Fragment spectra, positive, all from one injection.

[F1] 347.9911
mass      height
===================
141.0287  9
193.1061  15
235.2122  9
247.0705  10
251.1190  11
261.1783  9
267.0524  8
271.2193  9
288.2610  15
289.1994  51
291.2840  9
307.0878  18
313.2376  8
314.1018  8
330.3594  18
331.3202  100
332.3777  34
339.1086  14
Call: Fragments with one fitting formula: 141.0287 C5H5N2O3+. Eluted at 79.8 min.

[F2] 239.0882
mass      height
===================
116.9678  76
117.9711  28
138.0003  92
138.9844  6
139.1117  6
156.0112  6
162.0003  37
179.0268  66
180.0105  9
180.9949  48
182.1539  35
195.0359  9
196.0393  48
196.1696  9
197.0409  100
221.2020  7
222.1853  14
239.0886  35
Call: Neutral losses: C3H6 to 197.0409. Fragments with one fitting formula: 139.1117 C9H15O+. Eluted at 84.7 min.

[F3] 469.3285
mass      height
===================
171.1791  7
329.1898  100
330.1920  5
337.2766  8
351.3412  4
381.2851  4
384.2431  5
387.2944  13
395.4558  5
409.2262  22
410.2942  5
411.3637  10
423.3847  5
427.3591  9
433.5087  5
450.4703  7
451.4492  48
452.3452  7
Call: Ion formula probably C28H46NaO4+. Another ion of the same compound would help confirm this. Eluted at 86.3 min.

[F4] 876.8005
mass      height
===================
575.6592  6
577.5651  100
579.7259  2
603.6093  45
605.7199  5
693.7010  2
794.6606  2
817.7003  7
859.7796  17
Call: Ion formula C55H106NO6+; adduct and structure open. This scan alone may not settle the call. Eluted at 87.3 min.

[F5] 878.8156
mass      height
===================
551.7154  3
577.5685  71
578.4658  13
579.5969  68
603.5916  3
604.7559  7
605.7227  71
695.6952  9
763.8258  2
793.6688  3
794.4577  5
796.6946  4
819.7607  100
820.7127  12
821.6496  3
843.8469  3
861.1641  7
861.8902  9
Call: Ion formula probably C55H108NO6+. Eluted at 87.4 min.

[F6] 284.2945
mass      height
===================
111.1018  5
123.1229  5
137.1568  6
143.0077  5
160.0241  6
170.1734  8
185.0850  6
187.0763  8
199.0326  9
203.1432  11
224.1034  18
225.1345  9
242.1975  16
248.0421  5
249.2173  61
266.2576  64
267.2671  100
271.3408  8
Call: Ion formula probably C18H38NO+. Much of the strong signal is not assigned to this ion. Eluted at 90.1 min.

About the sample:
Organism or sample type: Homo sapiens
MS platform: LTQ Orbitrap Velos
Study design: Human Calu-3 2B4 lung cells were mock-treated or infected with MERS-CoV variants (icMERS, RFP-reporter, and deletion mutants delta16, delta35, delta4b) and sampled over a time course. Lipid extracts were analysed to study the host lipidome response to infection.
Method: lipidomics, positive mode
Time: 3 hours
Material: Calu-3 2B4 cells
Treatment: mock infection
Data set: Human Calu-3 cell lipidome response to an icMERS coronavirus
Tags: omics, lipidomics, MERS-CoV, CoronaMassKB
